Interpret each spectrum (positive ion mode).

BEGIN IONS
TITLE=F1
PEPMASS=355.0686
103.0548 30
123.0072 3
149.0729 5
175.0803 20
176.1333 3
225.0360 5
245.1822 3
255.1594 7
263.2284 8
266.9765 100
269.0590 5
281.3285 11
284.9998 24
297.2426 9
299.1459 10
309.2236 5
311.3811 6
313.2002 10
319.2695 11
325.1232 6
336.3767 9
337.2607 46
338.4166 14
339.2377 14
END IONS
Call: Reads as siloxane background ion. A better scan would help confirm this. (p = 0.93). It comes off at 16.7 min.

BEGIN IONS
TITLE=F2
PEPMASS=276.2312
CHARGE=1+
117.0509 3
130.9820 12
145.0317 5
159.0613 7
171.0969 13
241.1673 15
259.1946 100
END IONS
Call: Ion formula C18H30NO+; adduct and structure open. A better scan would help confirm this. It comes off at 16.5 min.

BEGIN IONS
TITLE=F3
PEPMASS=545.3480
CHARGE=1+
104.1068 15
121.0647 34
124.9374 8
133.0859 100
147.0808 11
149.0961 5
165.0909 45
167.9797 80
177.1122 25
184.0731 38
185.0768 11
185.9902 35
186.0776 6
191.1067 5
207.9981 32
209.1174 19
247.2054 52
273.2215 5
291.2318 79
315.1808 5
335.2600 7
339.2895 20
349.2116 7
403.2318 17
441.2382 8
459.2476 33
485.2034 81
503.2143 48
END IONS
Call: By mass alone: 149.0961 C10H13O+, 133.0859 C6H13O3+, 121.0647 C8H9O+, 104.1068 C5H14NO+. Often a marker: 133.0859 (polyethylene glycol unit), 104.1068 (choline); isomers are possible. Formula: undetermined. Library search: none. It comes off at 16.4 min.

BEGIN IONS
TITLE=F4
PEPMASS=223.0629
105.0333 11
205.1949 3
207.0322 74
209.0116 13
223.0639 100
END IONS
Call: Reads as siloxane background ion. (p = 0.95). It comes off at 16.7 min.

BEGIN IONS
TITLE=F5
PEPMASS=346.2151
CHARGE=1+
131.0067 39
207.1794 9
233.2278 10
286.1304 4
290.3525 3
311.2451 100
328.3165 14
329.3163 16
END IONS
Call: Ion formula probably C24H28NO+. A better scan would help confirm this. Much of the strong signal is not assigned to this ion. It comes off at 16.9 min.

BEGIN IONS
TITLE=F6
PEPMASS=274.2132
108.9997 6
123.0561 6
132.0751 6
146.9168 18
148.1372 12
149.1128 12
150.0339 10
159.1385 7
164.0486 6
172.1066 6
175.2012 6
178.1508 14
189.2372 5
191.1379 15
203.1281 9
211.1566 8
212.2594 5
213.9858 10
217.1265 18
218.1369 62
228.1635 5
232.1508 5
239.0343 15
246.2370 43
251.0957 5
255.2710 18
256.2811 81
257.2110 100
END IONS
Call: Ion formula probably C16H29NNaO+. Another ion of the same compound would help confirm this. Much of the strong signal is not assigned to this ion. It comes off at 16.8 min.

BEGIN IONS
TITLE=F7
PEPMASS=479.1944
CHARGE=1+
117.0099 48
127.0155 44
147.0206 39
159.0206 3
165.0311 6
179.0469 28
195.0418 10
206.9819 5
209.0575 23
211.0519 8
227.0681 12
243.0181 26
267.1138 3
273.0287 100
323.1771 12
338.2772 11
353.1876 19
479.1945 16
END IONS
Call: C21H37O8P2+; most likely C21H36O8P2 as [M+H]+. No structure assigned. (p = 0.81). It comes off at 16.5 min.
Ranked candidates for C21H36O8P2 [M+H]+: COP(=O)(OC)OCC1(CO)COP(Oc2ccc(C(C)(C)C)cc2C(C)(C)C)OC1 (in silico): 0.13; not listed: 0.87
Peaks: 127.0155: C2H8O4P+; 147.0206: C5H8O3P+; 165.0311: C5H10O4P+; 179.0469: C6H12O4P+; 195.0418: C6H12O5P+; 206.9819: C2H9O7P2+; 209.0575: C7H14O5P+; 211.0519: C10H12O3P+; 243.0181: C6H13O6P2+; 273.0287: C7H15O7P2+; 323.1771: C18H28O3P+; 353.1876: C19H30O4P+; 479.1945: precursor

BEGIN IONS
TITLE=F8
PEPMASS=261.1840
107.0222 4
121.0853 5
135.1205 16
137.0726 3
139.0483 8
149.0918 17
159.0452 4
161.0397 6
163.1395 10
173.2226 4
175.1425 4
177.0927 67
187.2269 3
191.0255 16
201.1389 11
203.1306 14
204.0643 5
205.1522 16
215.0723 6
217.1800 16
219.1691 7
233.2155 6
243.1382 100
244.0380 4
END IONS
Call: Ion formula probably C17H25O2+. A better scan would help confirm this. Much of the strong signal is not assigned to this ion. It comes off at 16.6 min.

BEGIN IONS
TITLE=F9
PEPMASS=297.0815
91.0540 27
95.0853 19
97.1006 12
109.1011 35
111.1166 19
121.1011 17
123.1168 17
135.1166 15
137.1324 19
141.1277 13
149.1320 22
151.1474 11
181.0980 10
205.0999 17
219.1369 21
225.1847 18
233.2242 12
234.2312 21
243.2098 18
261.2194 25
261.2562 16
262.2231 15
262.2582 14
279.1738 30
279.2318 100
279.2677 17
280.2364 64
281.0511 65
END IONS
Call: By mass alone: 95.0853 C7H11+, 91.0540 C7H7+. Often a marker: 91.0540 (benzyl or tropylium); isomers are possible. Formula: undetermined. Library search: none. It comes off at 16.5 min.

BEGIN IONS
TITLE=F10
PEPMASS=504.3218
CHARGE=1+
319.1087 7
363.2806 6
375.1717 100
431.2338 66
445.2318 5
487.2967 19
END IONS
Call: Ion formula probably C29H47NO4P+. (p = 0.59). It comes off at 16.3 min.
Ranked candidates for C29H43O4P [M+NH4]+: CC(C)(C)c1cc2c(c(C(C)(C)C)c1)OP(=O)(O)Oc1c(cc(C(C)(C)C)cc1C(C)(C)C)C2: 0.47; not listed: 0.53
Peaks: 319.1087: C17H20O4P+; 375.1717: C21H28O4P+; 431.2338: C25H36O4P+ (C4H11N lost); 487.2967: C29H44O4P+ (NH3 lost)

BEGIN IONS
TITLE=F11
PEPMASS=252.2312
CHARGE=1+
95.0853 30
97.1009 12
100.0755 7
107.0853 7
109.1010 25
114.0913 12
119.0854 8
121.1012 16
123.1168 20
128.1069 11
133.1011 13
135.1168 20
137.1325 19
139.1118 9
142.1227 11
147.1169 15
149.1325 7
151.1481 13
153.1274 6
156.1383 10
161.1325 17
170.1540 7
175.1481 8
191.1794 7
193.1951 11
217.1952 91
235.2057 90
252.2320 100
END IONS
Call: C16H30NO+; most likely C16H29NO as [M+H]+. No structure assigned. Class: Fatty Acyls. (p = 0.85). It comes off at 16.4 min.
Peaks: 95.0853: C7H11+; 97.1009: C7H13+; 100.0755: C5H10NO+; 107.0853: C8H11+; 109.1010: C8H13+; 114.0913: C6H12NO+; 119.0854: C9H11+; 121.1012: C9H13+; 123.1168: C9H15+; 128.1069: C7H14NO+; 133.1011: C10H13+; 135.1168: C10H15+; 137.1325: C10H17+; 139.1118: C9H15O+; 142.1227: C8H16NO+; 149.1325: C11H17+; 151.1481: C11H19+; 153.1274: C10H17O+ (C6H13N lost); 156.1383: C9H18NO+ (C7H12 lost); 170.1540: C10H20NO+ (C6H10 lost); 175.1481: C13H19+ (C3H11NO lost); 191.1794: C14H23+ (C2H7NO lost); 193.1951: C14H25+ (C2H5NO lost); 217.1952: C16H25+ (H2O + NH3 lost); 235.2057: C16H27O+ (NH3 lost); 252.2320: precursor

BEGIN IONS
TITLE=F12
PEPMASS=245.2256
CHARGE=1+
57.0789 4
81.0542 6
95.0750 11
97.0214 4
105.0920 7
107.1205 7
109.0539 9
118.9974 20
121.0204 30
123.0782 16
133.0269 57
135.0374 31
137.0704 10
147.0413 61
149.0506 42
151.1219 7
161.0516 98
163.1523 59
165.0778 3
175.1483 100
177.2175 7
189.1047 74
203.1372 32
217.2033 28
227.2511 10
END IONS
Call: Ion formula C18H29+; adduct and structure open. A better scan would help confirm this. Much of the strong signal is not assigned to this ion. It comes off at 16.4 min.

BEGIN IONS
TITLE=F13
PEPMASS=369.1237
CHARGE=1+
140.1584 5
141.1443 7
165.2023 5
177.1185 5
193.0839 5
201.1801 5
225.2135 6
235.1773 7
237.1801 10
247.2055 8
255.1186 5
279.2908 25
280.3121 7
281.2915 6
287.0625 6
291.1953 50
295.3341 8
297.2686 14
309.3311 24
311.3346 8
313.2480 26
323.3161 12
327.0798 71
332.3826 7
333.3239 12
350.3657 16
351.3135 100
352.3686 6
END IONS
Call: Ion formula probably C21H22O4P+. A better scan would help confirm this. It comes off at 16.5 min.

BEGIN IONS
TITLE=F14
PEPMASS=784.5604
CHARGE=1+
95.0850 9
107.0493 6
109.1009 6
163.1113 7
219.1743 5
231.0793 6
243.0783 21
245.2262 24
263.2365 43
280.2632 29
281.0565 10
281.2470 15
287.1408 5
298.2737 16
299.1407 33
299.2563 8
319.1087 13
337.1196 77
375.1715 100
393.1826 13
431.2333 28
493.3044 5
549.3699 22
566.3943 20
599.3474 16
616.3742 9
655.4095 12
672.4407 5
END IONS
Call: By mass alone: 109.1009 C8H13+, 107.0493 C7H7O+, 95.0850 C7H11+. Formula: undetermined. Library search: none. It comes off at 16.1 min.

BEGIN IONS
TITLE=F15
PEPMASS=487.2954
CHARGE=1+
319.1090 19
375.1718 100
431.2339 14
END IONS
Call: [M+H]+ of C29H43O4P; best candidate, uncertain: CC(C)(C)c1cc2c(c(C(C)(C)C)c1)OP(=O)(O)Oc1c(cc(C(C)(C)C)cc1C(C)(C)C)C2. Class: Organic phosphoric acids and derivatives. (p = 0.54). It comes off at 16.4 min.
Ranked candidates for C29H43O4P [M+H]+: CC(C)(C)c1cc2c(c(C(C)(C)C)c1)OP(=O)(O)Oc1c(cc(C(C)(C)C)cc1C(C)(C)C)C2: 0.54; CC(C)(C)c1ccc2c(C(C)(C)C)c1Cc1c(C(C)(C)C)ccc(c1C(C)(C)C)OP(=O)(O)O2: 0.04; COP1(=O)Oc2c(cc(C(C)(C)C)cc2C(C)(C)C)-c2cc(C(C)(C)C)cc(C(C)(C)C)c2O1: 0.04; CC(C)(C)c1cc2c(c(C(C)(C)C)c1)Cc1c(cc(C(C)(C)C)cc1C(C)(C)C)OP(=O)(O)O2: 0.04; not listed: 0.34
Peaks: 319.1090: C17H20O4P+; 375.1718: C21H28O4P+; 431.2339: C25H36O4P+ (C4H8 lost)

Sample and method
Source: Homo sapiens
MS platform: LTQ Orbitrap Velos
Preparation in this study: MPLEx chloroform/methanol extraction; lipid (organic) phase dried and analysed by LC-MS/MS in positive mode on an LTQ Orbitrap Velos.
Material: Calu-3 2B4 cells
Time: 7 hours
Treatment: MERS-CoV delta35 mutant infection
Method: lipidomics, positive mode
Data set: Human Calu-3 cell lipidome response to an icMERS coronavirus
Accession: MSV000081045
